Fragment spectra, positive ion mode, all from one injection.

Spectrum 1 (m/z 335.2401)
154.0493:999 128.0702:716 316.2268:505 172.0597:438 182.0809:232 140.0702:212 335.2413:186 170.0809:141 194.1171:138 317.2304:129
Ion C20H32NO3+, likely [M+H]+ of C20H31NO3; structure open. What was isolated is the M+1 isotope of that ion. (p = 0.73). Retention time: 834 s.

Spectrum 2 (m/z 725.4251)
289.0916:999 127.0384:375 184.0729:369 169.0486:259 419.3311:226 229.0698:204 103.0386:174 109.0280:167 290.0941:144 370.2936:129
Fragments with one fitting formula: 103.0386 C4H7O3+. Formula: undetermined. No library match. Retention time: 795 s.

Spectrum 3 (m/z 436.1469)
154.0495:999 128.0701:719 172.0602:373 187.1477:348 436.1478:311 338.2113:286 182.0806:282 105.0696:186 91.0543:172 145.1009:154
Formula candidates: C17H26NO12+ (score 0.51, explains 88%). Assuming C17H26NO12+: fragment formulas: 187.1477 C14H19+, 182.0806 C9H12NO3+, 172.0602 C7H10NO4+, 154.0495 C7H8NO3+, 145.1009 C11H13+, 128.0701 C6H10NO2+, 105.0696 C8H9+, 91.0543 C7H7+. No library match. Retention time: 858 s.

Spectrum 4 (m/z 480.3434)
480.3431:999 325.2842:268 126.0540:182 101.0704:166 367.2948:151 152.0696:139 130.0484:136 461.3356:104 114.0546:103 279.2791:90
Fragments with one fitting formula: 114.0546 C5H8NO2+, 101.0704 C4H9N2O+. Formula: undetermined. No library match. Retention time: 692 s.

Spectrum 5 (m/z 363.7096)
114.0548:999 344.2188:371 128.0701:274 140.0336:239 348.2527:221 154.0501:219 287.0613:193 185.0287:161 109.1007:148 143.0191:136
Fragments with one fitting formula: 154.0501 C7H8NO3+, 140.0336 C6H6NO3+, 114.0548 C5H8NO2+, 109.1007 C8H13+. Formula: undetermined. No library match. Retention time: 780 s.

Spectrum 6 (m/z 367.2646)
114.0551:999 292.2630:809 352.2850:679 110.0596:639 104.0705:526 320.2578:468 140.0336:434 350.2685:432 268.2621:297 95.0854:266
Tentative composition C21H36NO4+. What was isolated is the M+1 isotope of that ion. (p = 0.62). Retention time: 792 s.

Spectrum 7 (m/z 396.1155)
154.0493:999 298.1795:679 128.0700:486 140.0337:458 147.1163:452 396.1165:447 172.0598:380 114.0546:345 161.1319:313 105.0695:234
Fragments with one fitting formula: 161.1319 C12H17+, 147.1163 C11H15+, 140.0337 C6H6NO3+, 114.0546 C5H8NO2+, 105.0695 C8H9+. Formula: undetermined. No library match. Retention time: 765 s.

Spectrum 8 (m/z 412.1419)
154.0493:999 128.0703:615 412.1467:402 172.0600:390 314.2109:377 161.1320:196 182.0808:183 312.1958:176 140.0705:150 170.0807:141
Fragments with one fitting formula: 161.1320 C12H17+. Formula candidates: C19H26NO7S+ (score 0.18, explains 84%). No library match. Retention time: 850 s.

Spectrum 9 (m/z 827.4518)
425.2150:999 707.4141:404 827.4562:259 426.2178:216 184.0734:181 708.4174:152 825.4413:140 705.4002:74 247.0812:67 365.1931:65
Ion C44H68NaO13+, likely [M+Na]+ of C44H68O13; structure open. This scan alone may not settle the call. (p = 0.91). Retention time: 788 s.
Peaks: 827.4562 = C44H68NaO13+ (precursor); 247.0812 = C10H15O7+; 184.0734 = C9H12O4+•

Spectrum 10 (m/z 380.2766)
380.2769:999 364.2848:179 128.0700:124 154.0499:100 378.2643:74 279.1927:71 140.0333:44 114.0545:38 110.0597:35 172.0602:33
Fragments with one fitting formula: 154.0499 C7H8NO3+, 140.0333 C6H6NO3+, 114.0545 C5H8NO2+. Formula: undetermined. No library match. Retention time: 780 s.

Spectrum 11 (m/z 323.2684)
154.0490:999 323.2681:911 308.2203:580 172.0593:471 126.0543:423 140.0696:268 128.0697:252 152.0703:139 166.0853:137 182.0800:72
Formula: undetermined. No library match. Retention time: 725 s.

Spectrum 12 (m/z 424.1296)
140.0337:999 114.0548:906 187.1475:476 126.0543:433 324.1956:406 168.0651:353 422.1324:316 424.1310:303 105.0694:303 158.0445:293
Fragments with one fitting formula: 140.0337 C6H6NO3+, 114.0548 C5H8NO2+, 105.0694 C8H9+. Formula candidates: C22H19FN3O5+ (score 0.14, explains 85%). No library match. Retention time: 821 s.

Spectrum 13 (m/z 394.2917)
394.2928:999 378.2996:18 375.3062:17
Composition C21H41NNaO4+; not identified further. Another ion of the same compound would help confirm this. Retention time: 843 s.

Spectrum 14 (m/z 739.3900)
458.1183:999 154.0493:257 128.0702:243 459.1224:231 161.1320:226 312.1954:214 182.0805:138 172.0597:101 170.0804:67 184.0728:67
Fragments with one fitting formula: 161.1320 C12H17+. Formula: undetermined. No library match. Retention time: 839 s.

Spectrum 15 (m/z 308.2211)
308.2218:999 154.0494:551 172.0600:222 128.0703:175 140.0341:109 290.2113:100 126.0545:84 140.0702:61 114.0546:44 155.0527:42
Ion C18H30NO3+, likely [M+H]+ of C18H29NO3; structure open. (p = 0.87). Retention time: 805 s.
Peaks: 308.2218 = C18H30NO3+ (precursor); 290.2113 = C18H28NO2+; 154.0494 = C7H8NO3+; 140.0702 = C7H10NO2+; 140.0341 = C6H6NO3+; 128.0703 = C6H10NO2+; 126.0545 = C6H8NO2+; 114.0546 = C5H8NO2+

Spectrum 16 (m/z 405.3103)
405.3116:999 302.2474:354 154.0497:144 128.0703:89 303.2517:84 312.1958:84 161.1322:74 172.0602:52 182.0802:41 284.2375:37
Tentative composition C24H41N2O3+. (p = 0.81). Retention time: 804 s.
Peaks: 405.3116 = C24H41N2O3+ (precursor); 302.2474 = C20H32NO+; 284.2375 = C20H30N+; 182.0802 = C9H12NO3+; 161.1322 = C12H17+; 154.0497 = C7H8NO3+; 128.0703 = C6H10NO2+

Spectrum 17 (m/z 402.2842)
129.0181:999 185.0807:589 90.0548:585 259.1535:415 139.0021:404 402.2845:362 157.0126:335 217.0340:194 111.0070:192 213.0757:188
Tentative composition C21H40NO6+. (p = 0.73). Retention time: 790 s.
Peaks: 402.2845 = C21H40NO6+ (precursor); 259.1535 = C13H23O5+; 213.0757 = C10H13O5+; 185.0807 = C9H13O4+; 157.0126 = C6H5O5+; 129.0181 = C5H5O4+; 111.0070 = C5H3O3+; 90.0548 = C3H8NO2+

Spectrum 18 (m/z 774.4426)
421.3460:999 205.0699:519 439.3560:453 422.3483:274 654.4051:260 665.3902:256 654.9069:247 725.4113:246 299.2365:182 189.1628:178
Formula: undetermined. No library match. Retention time: 686 s.

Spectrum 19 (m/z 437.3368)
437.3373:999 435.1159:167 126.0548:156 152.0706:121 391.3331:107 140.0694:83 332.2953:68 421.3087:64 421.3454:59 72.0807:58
Tentative composition C25H45N2O4+. (p = 0.73). Retention time: 822 s.
Peaks: 437.3373 = C25H45N2O4+ (precursor); 391.3331 = C24H43N2O2+; 332.2953 = C22H38NO+; 152.0706 = C8H10NO2+; 140.0694 = C7H10NO2+; 126.0548 = C6H8NO2+; 72.0807 = C4H10N+

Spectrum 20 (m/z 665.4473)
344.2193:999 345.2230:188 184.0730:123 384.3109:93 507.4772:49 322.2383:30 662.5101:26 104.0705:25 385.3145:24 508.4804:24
Tentative composition C38H62N2NaO6+. Another ion of the same compound would help confirm this. (p = 0.54). Retention time: 851 s.
Peaks: 384.3109 = C22H42NO4+; 184.0730 = C10H11NNaO+

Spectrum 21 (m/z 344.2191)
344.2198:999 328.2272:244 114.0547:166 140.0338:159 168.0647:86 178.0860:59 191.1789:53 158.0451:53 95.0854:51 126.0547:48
Ion C19H31NNaO3+, likely [M+Na]+ of C19H31NO3; structure open. Another ion of the same compound would help confirm this. (p = 0.70). Retention time: 846 s.
Peaks: 344.2198 = C19H31NNaO3+ (precursor); 191.1789 = C14H23+; 178.0860 = C10H12NO2+; 168.0647 = C8H10NO3+; 140.0338 = C6H6NO3+; 126.0547 = C6H8NO2+; 114.0547 = C5H8NO2+; 95.0854 = C7H11+

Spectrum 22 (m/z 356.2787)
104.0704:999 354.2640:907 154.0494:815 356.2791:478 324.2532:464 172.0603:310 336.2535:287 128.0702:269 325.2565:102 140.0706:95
Ion C20H38NO4+, likely [M+H]+ of C20H37NO4; structure open. (p = 0.88). Retention time: 823 s.
Peaks: 356.2791 = C20H38NO4+ (precursor); 324.2532 = C19H34NO3+; 172.0603 = C7H10NO4+; 154.0494 = C7H8NO3+; 140.0706 = C7H10NO2+; 128.0702 = C6H10NO2+; 104.0704 = C4H10NO2+

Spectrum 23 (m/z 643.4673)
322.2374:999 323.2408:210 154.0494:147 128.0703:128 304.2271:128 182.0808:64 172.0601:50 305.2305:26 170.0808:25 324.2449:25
Tentative composition C38H63N2O6+. Another ion of the same compound would help confirm this. (p = 0.51). Retention time: 860 s.
Peaks: 322.2374 = C19H32NO3+; 304.2271 = C19H30NO2+; 182.0808 = C9H12NO3+; 172.0601 = C7H10NO4+; 154.0494 = C7H8NO3+; 128.0703 = C6H10NO2+

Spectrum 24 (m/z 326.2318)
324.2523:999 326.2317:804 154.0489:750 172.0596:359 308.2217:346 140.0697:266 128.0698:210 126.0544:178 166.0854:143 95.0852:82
Ion C18H32NO4+, likely [M+H]+ of C18H31NO4; structure open. (p = 0.94). Retention time: 710 s.
Peaks: 326.2317 = C18H32NO4+ (precursor); 308.2217 = C18H30NO3+; 172.0596 = C7H10NO4+; 166.0854 = C9H12NO2+; 154.0489 = C7H8NO3+; 140.0697 = C7H10NO2+; 128.0698 = C6H10NO2+; 126.0544 = C6H8NO2+; 95.0852 = C7H11+

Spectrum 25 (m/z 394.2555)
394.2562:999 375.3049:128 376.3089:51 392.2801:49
Composition C20H37NNaO5+; not identified further. Another ion of the same compound would help confirm this. Retention time: 827 s.

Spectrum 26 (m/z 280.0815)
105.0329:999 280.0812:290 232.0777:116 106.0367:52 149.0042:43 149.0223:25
Mass differences fit CH4S to 232.0777. Formula candidates: C14H18NOS2+ (score 0.41, explains 80%). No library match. Retention time: 745 s.

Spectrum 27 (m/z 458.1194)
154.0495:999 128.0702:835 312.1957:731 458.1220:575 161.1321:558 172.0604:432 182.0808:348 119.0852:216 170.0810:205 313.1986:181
Fragments with one fitting formula: 161.1321 C12H17+, 119.0852 C9H11+. Formula: undetermined. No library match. Retention time: 865 s.

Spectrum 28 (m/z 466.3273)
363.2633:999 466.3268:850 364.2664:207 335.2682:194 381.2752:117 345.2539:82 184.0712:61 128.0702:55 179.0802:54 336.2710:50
Tentative composition C23H49NO6P+. This scan alone may not settle the call. (p = 0.90). Retention time: 735 s.
Peaks: 466.3268 = C23H49NO6P+ (precursor); 381.2752 = C19H42O5P+; 363.2633 = C19H40O4P+; 345.2539 = C19H38O3P+; 335.2682 = C18H40O3P+; 128.0702 = C6H10NO2+

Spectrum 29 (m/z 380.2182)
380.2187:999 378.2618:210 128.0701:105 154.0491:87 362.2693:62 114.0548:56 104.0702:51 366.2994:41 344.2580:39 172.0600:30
Composition C22H31NNaO3+; not identified further. Another ion of the same compound would help confirm this. Retention time: 832 s.

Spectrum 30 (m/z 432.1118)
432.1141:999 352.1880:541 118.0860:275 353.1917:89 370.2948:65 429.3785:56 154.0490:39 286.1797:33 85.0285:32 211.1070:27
Fragments with one fitting formula: 118.0860 C5H12NO2+, 85.0285 C4H5O2+. Formula: undetermined. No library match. Retention time: 805 s.

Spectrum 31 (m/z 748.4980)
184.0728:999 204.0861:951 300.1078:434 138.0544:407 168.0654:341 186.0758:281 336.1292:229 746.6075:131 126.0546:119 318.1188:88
Formula: undetermined. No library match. Retention time: 838 s.

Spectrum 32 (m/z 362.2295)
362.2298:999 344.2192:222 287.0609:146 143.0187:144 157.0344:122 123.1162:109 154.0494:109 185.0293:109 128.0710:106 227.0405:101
Tentative composition C19H33NNaO4+. Another ion of the same compound would help confirm this. (p = 0.66). Retention time: 774 s.
Peaks: 362.2298 = C19H33NNaO4+ (precursor); 344.2192 = C19H31NNaO3+; 154.0494 = C7H8NO3+; 128.0710 = C6H10NO2+; 123.1162 = C9H15+

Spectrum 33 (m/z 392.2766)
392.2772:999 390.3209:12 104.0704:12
Composition C21H39NNaO4+; not identified further. Another ion of the same compound would help confirm this. Retention time: 856 s.

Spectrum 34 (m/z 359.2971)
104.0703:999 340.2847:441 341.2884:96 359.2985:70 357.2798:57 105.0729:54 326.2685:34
Composition C20H40NO4+; not identified further. What was isolated is the M+1 isotope of that ion. (p = 0.95). Retention time: 812 s.

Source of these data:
Organism: Melophlus (sponge)
Study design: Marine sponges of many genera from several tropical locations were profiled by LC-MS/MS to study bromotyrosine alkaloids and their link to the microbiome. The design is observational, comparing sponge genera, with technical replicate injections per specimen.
Material: frozen sponge tissue
Method: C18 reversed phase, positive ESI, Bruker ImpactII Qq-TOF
Setting: Guam
Extract: dichloromethane-methanol (1:1)
Title: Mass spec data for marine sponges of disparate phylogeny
Tags: Marine sponge, Natural products
